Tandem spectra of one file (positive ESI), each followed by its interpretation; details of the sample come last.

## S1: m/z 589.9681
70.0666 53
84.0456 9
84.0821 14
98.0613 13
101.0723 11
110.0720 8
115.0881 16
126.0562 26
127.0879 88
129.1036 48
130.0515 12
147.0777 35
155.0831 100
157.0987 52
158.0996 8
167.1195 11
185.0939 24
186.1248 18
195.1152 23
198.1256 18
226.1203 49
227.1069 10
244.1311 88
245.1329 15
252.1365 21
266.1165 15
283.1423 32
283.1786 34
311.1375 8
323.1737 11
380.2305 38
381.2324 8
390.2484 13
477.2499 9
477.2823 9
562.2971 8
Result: By mass alone: 167.1195 C9H15N2O+, 129.1036 C6H13N2O+, 127.0879 C6H11N2O+, 126.0562 C6H8NO2+, 115.0881 C5H11N2O+, 101.0723 C4H9N2O+, 98.0613 C5H8NO+, 84.0821 C5H10N+, 84.0456 C4H6NO+, 70.0666 C4H8N+. RT = 2.7 min

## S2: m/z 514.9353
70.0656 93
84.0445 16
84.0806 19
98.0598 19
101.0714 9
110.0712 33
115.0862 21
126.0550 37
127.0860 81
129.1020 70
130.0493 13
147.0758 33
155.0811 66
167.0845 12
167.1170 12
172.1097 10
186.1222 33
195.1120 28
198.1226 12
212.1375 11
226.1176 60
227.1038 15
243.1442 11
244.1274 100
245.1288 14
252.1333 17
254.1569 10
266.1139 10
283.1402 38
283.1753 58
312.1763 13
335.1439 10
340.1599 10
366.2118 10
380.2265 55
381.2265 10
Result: By mass alone: 147.0758 C5H11N2O3+, 115.0862 C5H11N2O+, 101.0714 C4H9N2O+, 84.0806 C5H10N+, 84.0445 C4H6NO+, 70.0656 C4H8N+. RT = 2.7 min

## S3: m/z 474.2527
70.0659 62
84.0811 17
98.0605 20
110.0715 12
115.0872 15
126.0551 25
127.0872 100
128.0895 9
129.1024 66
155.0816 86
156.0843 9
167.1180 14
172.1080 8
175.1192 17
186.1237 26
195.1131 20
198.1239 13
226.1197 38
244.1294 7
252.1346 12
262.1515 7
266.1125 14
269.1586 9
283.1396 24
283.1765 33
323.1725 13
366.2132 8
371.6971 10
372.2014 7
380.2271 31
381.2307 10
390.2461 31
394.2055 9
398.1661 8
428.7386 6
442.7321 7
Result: By mass alone: 115.0872 C5H11N2O+, 84.0811 C5H10N+, 70.0659 C4H8N+. RT = 2.5 min

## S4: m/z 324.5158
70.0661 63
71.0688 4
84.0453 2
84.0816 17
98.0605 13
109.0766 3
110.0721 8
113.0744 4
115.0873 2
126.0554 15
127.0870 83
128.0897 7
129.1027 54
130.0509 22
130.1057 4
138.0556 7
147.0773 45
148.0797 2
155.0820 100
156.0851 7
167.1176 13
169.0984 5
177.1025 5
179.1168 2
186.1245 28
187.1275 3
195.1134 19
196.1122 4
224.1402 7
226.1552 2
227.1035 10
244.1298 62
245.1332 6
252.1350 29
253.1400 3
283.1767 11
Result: By mass alone: 84.0816 C5H10N+, 70.0661 C4H8N+. RT = 2.6 min

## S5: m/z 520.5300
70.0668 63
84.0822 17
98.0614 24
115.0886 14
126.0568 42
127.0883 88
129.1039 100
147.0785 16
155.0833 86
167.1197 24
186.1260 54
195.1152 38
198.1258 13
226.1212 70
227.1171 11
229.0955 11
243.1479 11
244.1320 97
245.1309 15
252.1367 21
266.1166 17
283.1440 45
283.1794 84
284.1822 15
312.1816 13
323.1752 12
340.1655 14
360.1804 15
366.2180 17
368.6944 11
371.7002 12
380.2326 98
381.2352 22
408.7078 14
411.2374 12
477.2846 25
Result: By mass alone: 167.1197 C9H15N2O+, 129.1039 C6H13N2O+, 127.0883 C6H11N2O+, 98.0614 C5H8NO+, 84.0822 C5H10N+. RT = 2.6 min

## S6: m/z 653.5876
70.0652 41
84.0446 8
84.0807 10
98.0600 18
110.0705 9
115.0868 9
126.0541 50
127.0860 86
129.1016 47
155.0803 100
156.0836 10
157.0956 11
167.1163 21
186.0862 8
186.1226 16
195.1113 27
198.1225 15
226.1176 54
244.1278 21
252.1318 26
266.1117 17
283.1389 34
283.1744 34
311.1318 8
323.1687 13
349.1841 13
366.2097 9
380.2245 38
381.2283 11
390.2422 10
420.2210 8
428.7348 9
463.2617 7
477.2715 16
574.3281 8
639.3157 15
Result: By mass alone: 115.0868 C5H11N2O+, 84.0807 C5H10N+, 84.0446 C4H6NO+, 70.0652 C4H8N+. RT = 2.7 min

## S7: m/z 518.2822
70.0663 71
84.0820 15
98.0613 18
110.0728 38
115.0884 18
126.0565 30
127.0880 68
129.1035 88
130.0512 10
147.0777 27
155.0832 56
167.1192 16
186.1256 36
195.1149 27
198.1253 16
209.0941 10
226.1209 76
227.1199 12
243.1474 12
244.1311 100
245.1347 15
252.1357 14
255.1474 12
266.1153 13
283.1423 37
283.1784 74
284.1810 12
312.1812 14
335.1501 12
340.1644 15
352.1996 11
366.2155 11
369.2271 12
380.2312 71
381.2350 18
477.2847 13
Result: By mass alone: 129.1035 C6H13N2O+, 127.0880 C6H11N2O+, 126.0565 C6H8NO2+, 98.0613 C5H8NO+, 84.0820 C5H10N+, 70.0663 C4H8N+. RT = 2.7 min

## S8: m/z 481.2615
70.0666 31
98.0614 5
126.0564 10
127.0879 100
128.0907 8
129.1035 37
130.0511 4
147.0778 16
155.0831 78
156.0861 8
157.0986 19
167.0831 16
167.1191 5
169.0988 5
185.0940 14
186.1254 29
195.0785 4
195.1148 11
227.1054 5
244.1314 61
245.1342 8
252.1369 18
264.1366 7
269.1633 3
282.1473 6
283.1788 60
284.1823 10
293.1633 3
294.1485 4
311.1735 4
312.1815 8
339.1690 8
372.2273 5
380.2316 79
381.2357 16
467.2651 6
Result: By mass alone: 129.1035 C6H13N2O+, 127.0879 C6H11N2O+, 126.0564 C6H8NO2+, 70.0666 C4H8N+. RT = 2.6 min

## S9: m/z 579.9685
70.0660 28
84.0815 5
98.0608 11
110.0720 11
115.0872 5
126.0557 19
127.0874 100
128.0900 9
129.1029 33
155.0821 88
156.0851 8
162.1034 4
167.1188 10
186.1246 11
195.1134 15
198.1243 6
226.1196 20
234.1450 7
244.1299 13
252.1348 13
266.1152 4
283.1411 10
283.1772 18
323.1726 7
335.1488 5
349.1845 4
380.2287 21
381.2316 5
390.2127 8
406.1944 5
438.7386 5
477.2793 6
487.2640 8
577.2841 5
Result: By mass alone: 115.0872 C5H11N2O+, 84.0815 C5H10N+, 70.0660 C4H8N+. RT = 2.6 min

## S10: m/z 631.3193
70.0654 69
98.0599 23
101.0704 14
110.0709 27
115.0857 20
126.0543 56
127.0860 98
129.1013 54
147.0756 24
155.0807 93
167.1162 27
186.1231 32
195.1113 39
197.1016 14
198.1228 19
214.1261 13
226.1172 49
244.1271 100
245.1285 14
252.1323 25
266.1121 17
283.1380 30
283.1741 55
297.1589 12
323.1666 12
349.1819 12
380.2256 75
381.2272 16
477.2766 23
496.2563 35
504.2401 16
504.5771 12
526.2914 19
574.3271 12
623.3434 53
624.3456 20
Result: By mass alone: 147.0756 C5H11N2O3+, 115.0857 C5H11N2O+, 101.0704 C4H9N2O+, 70.0654 C4H8N+. RT = 2.7 min

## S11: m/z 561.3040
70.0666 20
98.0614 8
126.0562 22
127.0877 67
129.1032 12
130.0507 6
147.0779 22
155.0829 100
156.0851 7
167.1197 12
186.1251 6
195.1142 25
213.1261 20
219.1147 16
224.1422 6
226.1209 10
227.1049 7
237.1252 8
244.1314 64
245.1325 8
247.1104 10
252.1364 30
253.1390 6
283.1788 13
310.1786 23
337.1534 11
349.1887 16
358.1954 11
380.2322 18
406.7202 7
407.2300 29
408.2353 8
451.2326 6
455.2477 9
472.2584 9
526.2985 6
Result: [M+H]+ of C27H40N6O7; a weak lead is NCC(=O)N1CCCC1C(=O)N1CCCC1C(=O)N1CCCC1C(=O)N1CCCC1C(=O)N1CCCC1C(=O)O or something close to it. A better scan would help confirm this. Estimated probability 0.63. RT = 2.7 min.
Fragment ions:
  472.2584 C24H34N5O5+ loss of C3H7NO2
  455.2477 C21H35N4O7+ loss of C6H6N2
  407.2300 C20H31N4O5+ loss of C7H10N2O2
  358.1954 C16H28N3O6+
  349.1887 C17H25N4O4+
  237.1252 C12H17N2O3+
  219.1147 C12H15N2O2+
  195.1142 C10H15N2O2+
  186.1251 C8H16N3O2+
  167.1197 C9H15N2O+
  147.0779 C5H11N2O3+
  130.0507 C5H8NO3+
  129.1032 C6H13N2O+
  127.0877 C6H11N2O+
  126.0562 C6H8NO2+
  98.0614 C5H8NO+
  70.0666 C4H8N+
Possible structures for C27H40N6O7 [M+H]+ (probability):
  NCC(=O)N1CCCC1C(=O)N1CCCC1C(=O)N1CCCC1C(=O)N1CCCC1C(=O)N1CCCC1C(=O)O: 63%
  something else: 37%

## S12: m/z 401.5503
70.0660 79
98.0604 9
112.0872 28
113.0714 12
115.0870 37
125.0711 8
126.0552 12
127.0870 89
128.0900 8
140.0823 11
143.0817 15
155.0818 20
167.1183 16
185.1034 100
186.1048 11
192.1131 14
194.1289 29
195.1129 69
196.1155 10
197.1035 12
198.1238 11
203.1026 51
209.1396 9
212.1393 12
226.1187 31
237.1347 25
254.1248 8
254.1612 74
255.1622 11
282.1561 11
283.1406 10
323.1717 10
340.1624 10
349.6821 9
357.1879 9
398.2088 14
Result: By mass alone: 115.0870 C5H11N2O+, 113.0714 C5H9N2O+, 70.0660 C4H8N+. RT = 2.5 min

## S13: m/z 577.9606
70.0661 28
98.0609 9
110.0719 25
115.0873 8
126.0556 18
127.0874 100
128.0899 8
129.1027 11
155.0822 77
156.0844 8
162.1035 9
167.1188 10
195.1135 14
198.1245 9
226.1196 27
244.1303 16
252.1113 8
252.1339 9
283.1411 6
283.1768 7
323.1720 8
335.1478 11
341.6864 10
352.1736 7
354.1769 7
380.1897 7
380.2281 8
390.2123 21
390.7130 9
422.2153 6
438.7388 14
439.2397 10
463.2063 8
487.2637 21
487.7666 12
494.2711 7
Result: By mass alone: 115.0873 C5H11N2O+, 70.0661 C4H8N+. RT = 2.6 min

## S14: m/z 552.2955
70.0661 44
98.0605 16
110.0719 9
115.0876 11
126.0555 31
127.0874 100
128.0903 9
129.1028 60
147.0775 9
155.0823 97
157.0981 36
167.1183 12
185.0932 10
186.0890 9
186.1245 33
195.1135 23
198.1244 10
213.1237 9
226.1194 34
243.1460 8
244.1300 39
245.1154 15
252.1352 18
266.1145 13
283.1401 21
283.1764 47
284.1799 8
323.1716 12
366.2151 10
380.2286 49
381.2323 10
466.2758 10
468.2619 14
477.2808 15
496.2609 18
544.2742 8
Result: By mass alone: 115.0876 C5H11N2O+, 70.0661 C4H8N+. RT = 2.6 min

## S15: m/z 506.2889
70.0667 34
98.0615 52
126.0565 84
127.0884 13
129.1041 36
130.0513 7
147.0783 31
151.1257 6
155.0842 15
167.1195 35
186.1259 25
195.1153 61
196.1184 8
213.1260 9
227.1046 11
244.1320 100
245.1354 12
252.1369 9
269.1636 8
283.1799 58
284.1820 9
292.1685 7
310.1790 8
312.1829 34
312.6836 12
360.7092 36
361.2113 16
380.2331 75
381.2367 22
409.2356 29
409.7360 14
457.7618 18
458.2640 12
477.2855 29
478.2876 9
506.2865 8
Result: By mass alone: 167.1195 C9H15N2O+, 126.0565 C6H8NO2+, 98.0615 C5H8NO+, 70.0667 C4H8N+. RT = 2.6 min

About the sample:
Source: Homo sapiens
Instrument: maXis
Extract: methanol
Time: time point 7
Material: saliva
Title: SEED - Saliva Metabolomics
